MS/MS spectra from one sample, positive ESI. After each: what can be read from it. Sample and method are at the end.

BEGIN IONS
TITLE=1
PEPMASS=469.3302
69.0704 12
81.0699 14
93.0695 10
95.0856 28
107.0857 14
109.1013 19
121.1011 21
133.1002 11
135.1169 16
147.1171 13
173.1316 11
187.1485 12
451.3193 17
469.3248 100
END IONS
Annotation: Neutral losses: H2O to 451.3193. Tentative formulas, best first: C30H45O4+ (55% of fragment height). Under C30H45O4+: main product ions: 187.1485 C14H19+, 173.1316 C13H17+, 109.1013 C8H13+, 107.0857 C8H11+, 95.0856 C7H11+, 93.0695 C7H9+, 81.0699 C6H9+, 69.0704 C5H9+. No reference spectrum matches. RT = 7.4 min

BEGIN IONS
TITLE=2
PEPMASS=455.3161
69.0702 47 C5H9+
81.0701 45 C6H9+
83.0857 100 C6H11+
95.0856 59 C7H11+
107.0856 45 C8H11+
109.1013 53 C8H13+
119.0857 45 C9H11+
121.1013 52
133.1013 39
135.0441 59 C8H7O2+
135.1169 52
147.1168 41
189.1640 48 C14H21+
437.3447 39
END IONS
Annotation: Ion C29H43O4+, likely [M+H]+ of C29H42O4; structure open. Estimated probability 0.82. RT = 7.5 min

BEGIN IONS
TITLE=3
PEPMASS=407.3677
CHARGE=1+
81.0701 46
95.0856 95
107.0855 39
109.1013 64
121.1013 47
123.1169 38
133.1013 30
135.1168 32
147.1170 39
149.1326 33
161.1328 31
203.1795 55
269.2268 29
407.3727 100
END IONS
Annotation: Tentative formulas, best first: C30H47+ (100% of fragment height). Under C30H47+: assigned ions: 269.2268 C20H29+, 203.1795 C15H23+, 109.1013 C8H13+, 107.0855 C8H11+, 95.0856 C7H11+, 81.0701 C6H9+. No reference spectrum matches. RT = 7.5 min

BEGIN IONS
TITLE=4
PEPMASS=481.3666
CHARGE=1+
69.0703 15 C5H9+
81.0702 14 C6H9+
95.0856 11 C7H11+
107.0857 6 C8H11+
109.1014 16 C8H13+
119.0856 7 C9H11+
121.0649 8 C8H9O+
123.1167 6
161.0963 6 C11H13O+
175.1117 7 C12H15O+
189.1277 7 C13H17O+
243.1747 15 C17H23O+
371.2586 18 C24H35O3+
481.3698 100 precursor
END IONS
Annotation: Ion formula probably C32H49O3+. Estimated probability 0.83. RT = 7.6 min

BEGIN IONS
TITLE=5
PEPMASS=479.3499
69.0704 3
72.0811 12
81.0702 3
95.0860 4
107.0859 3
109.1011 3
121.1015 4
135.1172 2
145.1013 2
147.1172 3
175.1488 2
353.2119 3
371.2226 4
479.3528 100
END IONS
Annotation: Fragments with one fitting formula: 109.1011 C8H13+, 107.0859 C8H11+, 95.0860 C7H11+, 81.0702 C6H9+, 72.0811 C4H10N+, 69.0704 C5H9+. No confident formula. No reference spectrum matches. RT = 7.7 min

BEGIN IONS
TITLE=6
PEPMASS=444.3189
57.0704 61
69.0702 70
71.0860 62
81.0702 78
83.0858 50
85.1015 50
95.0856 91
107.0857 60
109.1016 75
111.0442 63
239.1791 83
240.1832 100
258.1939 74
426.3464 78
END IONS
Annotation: Ion formula C28H43O4+; adduct and structure open. What was isolated is the M+1 isotope of that ion. Estimated probability 0.94. RT = 7.8 min

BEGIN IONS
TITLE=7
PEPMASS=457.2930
95.0839 21
109.0995 16
119.0838 16
121.0994 40
133.0992 14
149.1326 15
161.1325 18
175.1483 51 C13H19+
187.1482 17 C14H19+
193.1588 65 C13H21O+
215.1436 15 C15H19O+
403.3358 13
421.3469 100
439.3576 78
END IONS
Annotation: Ion formula probably C26H42NaO5+. This ion alone may not settle the call. Estimated probability 0.64. RT = 7.9 min

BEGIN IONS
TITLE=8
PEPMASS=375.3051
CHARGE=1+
57.0704 3 C4H9+
69.0703 20 C5H9+
81.0701 4 C6H9+
83.0857 4 C6H11+
109.1012 3 C8H13+
157.1013 3 C12H13+
183.1166 2 C14H15+
209.1326 3 C16H17+
223.1490 3 C17H19+
225.1642 5 C17H21+
235.1488 3 C18H19+
249.1640 19 C19H21+
250.1718 10 C19H22+•
375.3049 100 precursor
END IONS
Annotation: Ion formula probably C28H39+. This ion alone may not settle the call. Estimated probability 0.86. RT = 7.9 min

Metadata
Source given for the study: environmental samples
Acquired on: Q Exactive
Method: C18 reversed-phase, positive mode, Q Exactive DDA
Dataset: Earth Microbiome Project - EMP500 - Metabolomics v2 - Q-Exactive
